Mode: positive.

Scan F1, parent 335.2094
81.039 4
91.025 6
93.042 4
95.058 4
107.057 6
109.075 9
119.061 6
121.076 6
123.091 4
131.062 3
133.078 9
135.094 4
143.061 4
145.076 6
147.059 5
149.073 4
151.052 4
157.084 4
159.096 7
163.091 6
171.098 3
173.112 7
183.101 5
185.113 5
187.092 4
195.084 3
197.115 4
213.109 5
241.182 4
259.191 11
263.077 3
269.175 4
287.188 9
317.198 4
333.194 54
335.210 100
Small ions: 145.076 C9H9N2+, 123.091 C7H11N2+, 121.076 C7H9N2+. RT = 4.5 min

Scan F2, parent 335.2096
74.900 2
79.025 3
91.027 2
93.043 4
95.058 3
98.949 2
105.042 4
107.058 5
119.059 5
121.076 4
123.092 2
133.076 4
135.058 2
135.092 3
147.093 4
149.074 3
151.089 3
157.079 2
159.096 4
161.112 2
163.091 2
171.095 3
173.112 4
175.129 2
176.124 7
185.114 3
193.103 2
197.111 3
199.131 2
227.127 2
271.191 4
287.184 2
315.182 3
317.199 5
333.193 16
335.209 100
Losses from the precursor: H2O to 317.199. Small ions: 135.092 C8H11N2+, 133.076 C8H9N2+, 123.092 C7H11N2+, 121.076 C7H9N2+. RT = 4.5 min

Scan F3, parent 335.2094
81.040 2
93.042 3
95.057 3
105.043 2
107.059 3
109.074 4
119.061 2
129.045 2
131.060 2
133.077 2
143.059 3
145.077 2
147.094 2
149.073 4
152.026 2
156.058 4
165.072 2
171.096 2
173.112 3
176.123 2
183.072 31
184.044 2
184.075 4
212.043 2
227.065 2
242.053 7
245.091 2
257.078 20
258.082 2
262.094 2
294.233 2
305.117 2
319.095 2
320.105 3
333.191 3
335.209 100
Small ions: 131.060 C8H7N2+, 129.045 C8H5N2+, 119.061 C7H7N2+. RT = 4.6 min

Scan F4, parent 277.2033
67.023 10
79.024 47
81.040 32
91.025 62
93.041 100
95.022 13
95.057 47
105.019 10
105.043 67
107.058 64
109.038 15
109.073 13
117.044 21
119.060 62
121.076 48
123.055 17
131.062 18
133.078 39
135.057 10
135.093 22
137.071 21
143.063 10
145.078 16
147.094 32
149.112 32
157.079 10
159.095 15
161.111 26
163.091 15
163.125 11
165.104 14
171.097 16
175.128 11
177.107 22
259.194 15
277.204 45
Small ions: 137.071 C7H9N2O+, 121.076 C7H9N2+, 119.060 C7H7N2+, 105.019 C3H5O4+. RT = 4.6 min

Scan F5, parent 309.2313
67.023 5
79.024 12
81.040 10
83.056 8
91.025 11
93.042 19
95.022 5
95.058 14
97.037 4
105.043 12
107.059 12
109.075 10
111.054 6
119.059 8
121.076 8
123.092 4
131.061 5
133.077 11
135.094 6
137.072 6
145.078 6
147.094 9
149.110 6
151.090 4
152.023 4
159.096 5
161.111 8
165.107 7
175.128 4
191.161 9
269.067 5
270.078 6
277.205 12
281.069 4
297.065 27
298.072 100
Losses from the precursor: CH4O to 277.205. Small ions: 121.076 C7H9N2+. RT = 4.7 min

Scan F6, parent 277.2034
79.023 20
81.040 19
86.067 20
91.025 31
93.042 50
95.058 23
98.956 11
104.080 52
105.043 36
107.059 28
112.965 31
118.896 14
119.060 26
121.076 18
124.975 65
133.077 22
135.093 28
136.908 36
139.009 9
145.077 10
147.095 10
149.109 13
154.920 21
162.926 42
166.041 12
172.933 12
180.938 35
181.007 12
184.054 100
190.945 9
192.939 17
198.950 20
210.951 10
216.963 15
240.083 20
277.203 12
Small ions: 121.076 C7H9N2+, 119.060 C7H7N2+. RT = 4.8 min

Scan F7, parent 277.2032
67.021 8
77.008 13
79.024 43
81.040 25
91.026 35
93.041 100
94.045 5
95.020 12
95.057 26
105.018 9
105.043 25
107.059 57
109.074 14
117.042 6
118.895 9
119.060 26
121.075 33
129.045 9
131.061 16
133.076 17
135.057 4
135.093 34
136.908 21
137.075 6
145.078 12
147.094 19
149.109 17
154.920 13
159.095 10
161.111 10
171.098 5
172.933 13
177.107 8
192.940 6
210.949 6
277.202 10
Small ions: 133.076 C8H9N2+, 121.075 C7H9N2+, 119.060 C7H7N2+. RT = 4.8 min

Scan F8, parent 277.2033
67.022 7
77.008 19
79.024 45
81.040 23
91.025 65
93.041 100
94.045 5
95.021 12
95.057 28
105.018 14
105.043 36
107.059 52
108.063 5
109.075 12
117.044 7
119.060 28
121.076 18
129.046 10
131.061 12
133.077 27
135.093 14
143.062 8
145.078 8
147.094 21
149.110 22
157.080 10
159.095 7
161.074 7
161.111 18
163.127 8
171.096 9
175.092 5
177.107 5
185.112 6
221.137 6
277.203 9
Small ions: 121.076 C7H9N2+, 119.060 C7H7N2+, 117.044 C7H5N2+. RT = 4.9 min

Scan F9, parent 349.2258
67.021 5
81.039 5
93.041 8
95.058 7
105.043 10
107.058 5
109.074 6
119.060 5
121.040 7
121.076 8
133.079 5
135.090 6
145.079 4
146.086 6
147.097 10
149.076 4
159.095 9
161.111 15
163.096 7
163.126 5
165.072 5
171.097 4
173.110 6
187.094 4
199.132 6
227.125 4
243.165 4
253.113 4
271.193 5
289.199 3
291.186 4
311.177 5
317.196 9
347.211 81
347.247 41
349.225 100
Small ions: 121.076 C7H9N2+, 119.060 C7H7N2+. RT = 4.9 min

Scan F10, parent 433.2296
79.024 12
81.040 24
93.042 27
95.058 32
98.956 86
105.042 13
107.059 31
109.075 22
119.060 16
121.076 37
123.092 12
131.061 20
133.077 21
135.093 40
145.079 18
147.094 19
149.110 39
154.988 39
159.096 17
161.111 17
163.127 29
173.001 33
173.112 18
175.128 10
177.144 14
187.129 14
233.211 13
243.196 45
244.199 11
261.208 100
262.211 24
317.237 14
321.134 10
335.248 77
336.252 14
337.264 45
Small ions: 123.092 C7H11N2+, 121.076 C7H9N2+, 119.060 C7H7N2+. RT = 5.0 min

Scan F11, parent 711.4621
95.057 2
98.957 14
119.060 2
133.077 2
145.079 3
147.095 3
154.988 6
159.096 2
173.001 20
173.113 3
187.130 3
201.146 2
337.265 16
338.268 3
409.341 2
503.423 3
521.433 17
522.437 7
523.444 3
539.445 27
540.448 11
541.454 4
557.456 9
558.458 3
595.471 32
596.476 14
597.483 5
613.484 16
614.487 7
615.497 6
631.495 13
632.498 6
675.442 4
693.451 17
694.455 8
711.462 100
Losses from the precursor: H2O to 693.451, 2 H2O to 675.442, HPO3 to 631.495, H3PO4 to 613.484. Small ions: 119.060 C7H7N2+. RT = 5.0 min

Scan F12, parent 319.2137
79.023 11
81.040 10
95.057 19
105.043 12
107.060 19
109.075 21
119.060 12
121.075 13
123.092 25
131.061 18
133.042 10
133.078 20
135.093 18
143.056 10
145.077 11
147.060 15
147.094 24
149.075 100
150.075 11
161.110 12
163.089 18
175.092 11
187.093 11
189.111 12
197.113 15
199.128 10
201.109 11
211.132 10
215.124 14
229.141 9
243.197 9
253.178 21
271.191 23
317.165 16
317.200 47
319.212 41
Small ions: 123.092 C7H11N2+, 119.060 C7H7N2+, 107.060 C6H7N2+. RT = 5.0 min

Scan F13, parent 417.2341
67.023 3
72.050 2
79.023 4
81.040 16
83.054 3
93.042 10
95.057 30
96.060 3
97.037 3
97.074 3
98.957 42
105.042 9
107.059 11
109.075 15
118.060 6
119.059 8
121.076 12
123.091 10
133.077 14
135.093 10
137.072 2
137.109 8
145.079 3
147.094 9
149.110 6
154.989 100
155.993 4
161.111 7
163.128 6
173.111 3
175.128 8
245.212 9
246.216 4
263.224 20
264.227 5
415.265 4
Small ions: 123.091 C7H11N2+, 121.076 C7H9N2+. RT = 5.1 min

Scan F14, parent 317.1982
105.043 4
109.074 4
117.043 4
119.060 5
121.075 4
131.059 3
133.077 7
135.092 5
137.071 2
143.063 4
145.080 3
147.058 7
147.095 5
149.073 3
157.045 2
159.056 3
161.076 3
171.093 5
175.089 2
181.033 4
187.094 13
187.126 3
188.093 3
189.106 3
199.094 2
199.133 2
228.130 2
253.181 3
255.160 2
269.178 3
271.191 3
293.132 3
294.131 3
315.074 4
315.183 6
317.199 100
Losses from the precursor: CH2O2 + H2O to 253.181. Small ions: 137.071 C7H9N2O+, 119.060 C7H7N2+. RT = 5.2 min

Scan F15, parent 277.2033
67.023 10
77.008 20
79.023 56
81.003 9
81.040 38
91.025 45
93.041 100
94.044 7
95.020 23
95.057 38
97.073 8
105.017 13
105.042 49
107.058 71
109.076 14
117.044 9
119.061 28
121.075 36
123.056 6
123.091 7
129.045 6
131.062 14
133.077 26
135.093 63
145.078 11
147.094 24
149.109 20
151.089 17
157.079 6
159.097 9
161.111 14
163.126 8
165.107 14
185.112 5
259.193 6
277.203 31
Small ions: 123.091 C7H11N2+, 123.056 C6H7N2O+, 121.075 C7H9N2+, 119.061 C7H7N2+, 117.044 C7H5N2+, 109.076 C6H9N2+. RT = 5.2 min

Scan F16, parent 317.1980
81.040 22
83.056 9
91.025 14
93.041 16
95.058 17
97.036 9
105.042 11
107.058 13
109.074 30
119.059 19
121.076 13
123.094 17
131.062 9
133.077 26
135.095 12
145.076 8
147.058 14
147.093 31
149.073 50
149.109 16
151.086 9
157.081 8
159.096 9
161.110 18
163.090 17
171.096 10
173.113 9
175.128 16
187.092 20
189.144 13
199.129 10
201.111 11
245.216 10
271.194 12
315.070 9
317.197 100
Small ions: 145.076 C9H9N2+, 121.076 C7H9N2+. RT = 5.2 min

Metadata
Species: Cortinarius flexipes
MS platform: impact HD
Material: mushroom fruiting body tissue
Setting: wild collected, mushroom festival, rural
Extract: methanol
Project: Mount Pisgah Mushrooms 2019 Samples
Keywords: Mushrooms, Mount Pisgah
Repository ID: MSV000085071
